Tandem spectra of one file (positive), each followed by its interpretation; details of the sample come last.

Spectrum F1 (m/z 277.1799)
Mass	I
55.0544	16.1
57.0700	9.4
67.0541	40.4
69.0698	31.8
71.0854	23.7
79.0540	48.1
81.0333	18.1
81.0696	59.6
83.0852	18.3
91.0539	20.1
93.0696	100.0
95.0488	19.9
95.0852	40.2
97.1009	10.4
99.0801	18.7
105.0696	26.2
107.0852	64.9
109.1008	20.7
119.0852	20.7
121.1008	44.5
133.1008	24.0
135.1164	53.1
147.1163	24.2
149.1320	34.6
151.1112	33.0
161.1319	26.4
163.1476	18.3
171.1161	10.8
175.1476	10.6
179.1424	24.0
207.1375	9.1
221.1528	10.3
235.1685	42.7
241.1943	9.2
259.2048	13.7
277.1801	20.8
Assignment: Ion formula probably C17H25O3+. Confidence 0.79. Observed at 6.8 min.
Annotated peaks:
- 277.1801: C17H25O3+ (precursor)
- 235.1685: C15H23O2+ (loss of C2H2O)
- 221.1528: C14H21O2+ (loss of C3H4O)
- 207.1375: C13H19O2+ (loss of C4H6O)
- 179.1424: C12H19O+ (loss of C5H6O2)
- 175.1476: C13H19+
- 171.1161: C13H15+
- 163.1476: C12H19+
- 161.1319: C12H17+
- 151.1112: C10H15O+
- 149.1320: C11H17+
- 147.1163: C11H15+
- 135.1164: C10H15+
- 133.1008: C10H13+
- 119.0852: C9H11+
- 109.1008: C8H13+
- 107.0852: C8H11+
- 105.0696: C8H9+
- 99.0801: C6H11O+
- 97.1009: C7H13+
- 95.0852: C7H11+
- 95.0488: C6H7O+
- 93.0696: C7H9+
- 91.0539: C7H7+
- 83.0852: C6H11+
- 81.0696: C6H9+
- 81.0333: C5H5O+
- 79.0540: C6H7+
- 71.0854: C5H11+
- 69.0698: C5H9+
- 67.0541: C5H7+
- 57.0700: C4H9+
- 55.0544: C4H7+

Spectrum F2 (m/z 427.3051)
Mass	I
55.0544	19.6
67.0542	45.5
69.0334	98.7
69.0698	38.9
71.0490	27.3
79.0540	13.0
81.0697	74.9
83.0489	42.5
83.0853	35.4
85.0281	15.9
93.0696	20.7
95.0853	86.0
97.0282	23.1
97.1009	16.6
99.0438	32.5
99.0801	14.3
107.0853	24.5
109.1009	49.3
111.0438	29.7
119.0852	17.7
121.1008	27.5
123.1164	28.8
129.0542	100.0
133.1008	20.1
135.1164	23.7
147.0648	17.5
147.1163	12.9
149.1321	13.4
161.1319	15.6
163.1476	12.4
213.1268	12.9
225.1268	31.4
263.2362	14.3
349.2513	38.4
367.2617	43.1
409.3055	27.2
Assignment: Likely formula C24H42O6 ([M+H]+, ion C24H43O6+). Likely class: Fatty Acyls. Confidence 0.84. Observed at 6.8 min.
Possible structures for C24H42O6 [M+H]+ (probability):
- CCCCCC=CCC=CCCCCCCCC(=O)OCC(O)C1OCC(O)C1O, p=0.19
- CCCCCC=CCC=CCCCCCCCC(=O)OC(CO)C1OCC(O)C1O, p=0.04
- CCCCCCC(O)CC=CCCCCCCCC(=O)OC1COC2C(O)COC12, p=0.04
- other, p=0.73
Annotated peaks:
- 263.2362: C18H31O+
- 225.1268: C16H17O+
- 213.1268: C15H17O+
- 163.1476: C12H19+
- 161.1319: C12H17+
- 149.1321: C11H17+
- 147.1163: C11H15+
- 147.0648: C6H11O4+
- 135.1164: C10H15+
- 133.1008: C10H13+
- 129.0542: C6H9O3+
- 123.1164: C9H15+
- 119.0852: C9H11+
- 111.0438: C6H7O2+
- 109.1009: C8H13+
- 107.0853: C8H11+
- 99.0801: C6H11O+
- 99.0438: C5H7O2+
- 97.1009: C7H13+
- 97.0282: C5H5O2+
- 95.0853: C7H11+
- 93.0696: C7H9+
- 85.0281: C4H5O2+
- 83.0853: C6H11+
- 83.0489: C5H7O+
- 81.0697: C6H9+
- 79.0540: C6H7+
- 71.0490: C4H7O+
- 69.0698: C5H9+
- 69.0334: C4H5O+
- 67.0542: C5H7+
- 55.0544: C4H7+

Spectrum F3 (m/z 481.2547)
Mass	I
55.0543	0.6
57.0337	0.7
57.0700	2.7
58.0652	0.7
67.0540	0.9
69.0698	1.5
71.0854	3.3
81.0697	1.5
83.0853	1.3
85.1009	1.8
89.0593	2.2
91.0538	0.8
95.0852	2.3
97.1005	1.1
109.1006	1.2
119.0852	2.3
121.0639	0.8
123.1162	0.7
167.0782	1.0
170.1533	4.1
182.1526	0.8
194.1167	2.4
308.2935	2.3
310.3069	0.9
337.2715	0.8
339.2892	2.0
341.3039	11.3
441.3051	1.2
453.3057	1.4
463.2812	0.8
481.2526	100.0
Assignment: Fragments with one fitting formula: 170.1533 C10H20NO+, 123.1162 C9H15+, 119.0852 C9H11+, 109.1006 C8H13+, 97.1005 C7H13+, 95.0852 C7H11+, 91.0538 C7H7+, 89.0593 C4H9O2+, 85.1009 C6H13+, 83.0853 C6H11+, 81.0697 C6H9+, 71.0854 C5H11+, 69.0698 C5H9+, 67.0540 C5H7+, 58.0652 C3H8N+, 57.0700 C4H9+, 57.0337 C3H5O+, 55.0543 C4H7+. Formula: undetermined. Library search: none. Observed at 6.9 min.

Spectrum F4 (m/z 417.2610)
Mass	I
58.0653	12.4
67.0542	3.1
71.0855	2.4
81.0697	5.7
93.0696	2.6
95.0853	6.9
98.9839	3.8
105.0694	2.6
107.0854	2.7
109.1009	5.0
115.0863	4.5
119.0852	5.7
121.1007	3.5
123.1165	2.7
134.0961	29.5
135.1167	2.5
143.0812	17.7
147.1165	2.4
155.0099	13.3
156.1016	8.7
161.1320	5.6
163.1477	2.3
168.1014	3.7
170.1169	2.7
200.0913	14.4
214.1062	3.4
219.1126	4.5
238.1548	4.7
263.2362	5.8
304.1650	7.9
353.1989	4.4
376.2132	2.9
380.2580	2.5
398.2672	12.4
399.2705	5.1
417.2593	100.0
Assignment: Fragments with one fitting formula: 170.1169 C9H16NO2+, 163.1477 C12H19+, 161.1320 C12H17+, 156.1016 C8H14NO2+, 147.1165 C11H15+, 143.0812 C6H11N2O2+, 135.1167 C10H15+, 134.0961 C9H12N+, 123.1165 C9H15+, 119.0852 C9H11+, 115.0863 C5H11N2O+, 109.1009 C8H13+, 107.0854 C8H11+, 105.0694 C8H9+, 95.0853 C7H11+, 93.0696 C7H9+, 81.0697 C6H9+, 71.0855 C5H11+, 67.0542 C5H7+, 58.0653 C3H8N+. Formula: undetermined. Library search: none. Observed at 7.1 min.

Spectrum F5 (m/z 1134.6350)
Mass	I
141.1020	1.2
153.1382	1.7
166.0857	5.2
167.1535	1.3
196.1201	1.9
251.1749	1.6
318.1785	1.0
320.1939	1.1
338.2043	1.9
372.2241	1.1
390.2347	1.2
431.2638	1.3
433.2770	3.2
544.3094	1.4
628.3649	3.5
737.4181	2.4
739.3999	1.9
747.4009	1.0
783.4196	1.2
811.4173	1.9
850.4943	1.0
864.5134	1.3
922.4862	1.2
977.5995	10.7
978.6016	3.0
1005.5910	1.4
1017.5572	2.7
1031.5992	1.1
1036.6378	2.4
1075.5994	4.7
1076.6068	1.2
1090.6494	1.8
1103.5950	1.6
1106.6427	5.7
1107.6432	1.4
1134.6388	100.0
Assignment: The ion is C56H89N9NaO14+. Likely class: Peptidomimetics. Another ion of the same compound would help confirm this. Confidence 0.92. Observed at 7.7 min.
Annotated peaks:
- 1134.6388: C56H89N9NaO14+ (precursor)
- 1106.6427: C55H89N9NaO13+ (loss of CO)
- 1103.5950: C55H84N8NaO14+ (loss of CH5N)
- 1090.6494: C55H89N9NaO12+ (loss of CO2)
- 1076.6068: C54H85N8NaO13+•
- 1075.5994: C54H84N8NaO13+ (loss of C2H5NO)
- 1017.5572: C51H78N8NaO12+
- 1005.5910: C54H81N6O12+
- 251.1749: C14H23N2O2+
- 196.1201: C10H16N2O2+•
- 167.1535: C10H19N2+
- 166.0857: C9H12NO2+
- 153.1382: C9H17N2+
- 141.1020: C7H13N2O+

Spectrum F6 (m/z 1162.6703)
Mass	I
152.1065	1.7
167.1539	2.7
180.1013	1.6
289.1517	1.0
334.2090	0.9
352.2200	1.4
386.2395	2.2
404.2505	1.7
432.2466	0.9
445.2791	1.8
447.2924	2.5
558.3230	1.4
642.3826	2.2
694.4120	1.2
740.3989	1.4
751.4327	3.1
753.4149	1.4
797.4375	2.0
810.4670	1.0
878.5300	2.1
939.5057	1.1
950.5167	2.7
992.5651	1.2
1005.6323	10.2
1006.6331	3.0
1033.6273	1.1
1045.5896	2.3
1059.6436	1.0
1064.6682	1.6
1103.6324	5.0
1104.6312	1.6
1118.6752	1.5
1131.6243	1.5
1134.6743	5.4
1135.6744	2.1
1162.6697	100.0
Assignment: Ion formula probably C58H93N9NaO14+. Likely class: Peptidomimetics. Another ion of the same compound would help confirm this. Confidence 0.87. Observed at 7.7 min.
Annotated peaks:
- 1162.6697: C58H93N9NaO14+ (precursor)
- 1134.6743: C57H93N9NaO13+ (loss of CO)
- 1131.6243: C57H88N8NaO14+ (loss of CH5N)
- 1064.6682: C54H91N9NaO11+ (loss of C4H2O3)
- 1045.5896: C53H82N8NaO12+
- 1033.6273: C53H86N8NaO11+
- 180.1013: C10H14NO2+
- 167.1539: C10H19N2+
- 152.1065: C9H14NO+

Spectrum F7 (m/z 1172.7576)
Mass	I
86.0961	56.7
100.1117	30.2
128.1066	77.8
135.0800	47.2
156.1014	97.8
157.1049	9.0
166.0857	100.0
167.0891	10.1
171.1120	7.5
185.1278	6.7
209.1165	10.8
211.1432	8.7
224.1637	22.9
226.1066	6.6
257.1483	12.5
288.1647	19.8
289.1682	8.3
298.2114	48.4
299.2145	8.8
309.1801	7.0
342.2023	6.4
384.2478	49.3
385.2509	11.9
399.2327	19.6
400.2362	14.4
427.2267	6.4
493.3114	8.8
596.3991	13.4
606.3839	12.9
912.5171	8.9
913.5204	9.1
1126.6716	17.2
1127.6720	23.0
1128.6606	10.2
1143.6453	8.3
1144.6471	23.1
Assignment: Fragments with one fitting formula: 171.1120 C8H15N2O2+, 156.1014 C8H14NO2+, 135.0800 C9H11O+, 128.1066 C7H14NO+, 100.1117 C6H14N+, 86.0961 C5H12N+. Formula: undetermined. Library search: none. Observed at 8.0 min.

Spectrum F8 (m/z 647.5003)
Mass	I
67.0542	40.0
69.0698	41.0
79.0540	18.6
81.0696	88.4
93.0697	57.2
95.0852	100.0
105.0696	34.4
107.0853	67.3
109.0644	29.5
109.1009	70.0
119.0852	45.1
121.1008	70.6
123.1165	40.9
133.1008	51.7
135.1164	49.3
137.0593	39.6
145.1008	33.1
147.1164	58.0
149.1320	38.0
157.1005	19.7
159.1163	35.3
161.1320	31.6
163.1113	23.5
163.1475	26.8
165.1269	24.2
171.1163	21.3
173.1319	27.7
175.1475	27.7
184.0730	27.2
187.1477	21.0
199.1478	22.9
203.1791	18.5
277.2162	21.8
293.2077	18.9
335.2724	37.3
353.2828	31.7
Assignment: Formula candidates: C43H67O4+ 0.57. The first would be C43H66O4 as [M+H]+. If C43H67O4+: main product ions: 353.2828 C25H37O+, 335.2724 C25H35+, 277.2162 C18H29O2+, 203.1791 C15H23+, 199.1478 C15H19+, 187.1477 C14H19+, 175.1475 C13H19+, 173.1319 C13H17+, 171.1163 C13H15+, 165.1269 C11H17O+, 163.1475 C12H19+, 163.1113 C11H15O+, 161.1320 C12H17+, 159.1163 C12H15+, 157.1005 C12H13+, 149.1320 C11H17+, 147.1164 C11H15+, 145.1008 C11H13+, 137.0593 C8H9O2+, 135.1164 C10H15+, 133.1008 C10H13+, 123.1165 C9H15+, 119.0852 C9H11+, 109.1009 C8H13+, 109.0644 C7H9O+, 107.0853 C8H11+, 105.0696 C8H9+, 95.0852 C7H11+, 93.0697 C7H9+, 81.0696 C6H9+, 79.0540 C6H7+, 69.0698 C5H9+, 67.0542 C5H7+. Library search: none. Observed at 8.2 min.

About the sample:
Sample origin: Alternaria
Mass spectrometer: Q Exactive
Study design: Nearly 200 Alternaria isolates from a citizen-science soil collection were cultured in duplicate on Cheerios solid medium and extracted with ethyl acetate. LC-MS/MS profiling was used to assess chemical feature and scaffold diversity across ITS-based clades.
Sample: method: C18 reverse phase, positive ESI, Q Exactive; time: 3 weeks; extract: ethyl acetate; material: fungal culture extract
Title: Chemical and Genetic Fungal Diversity
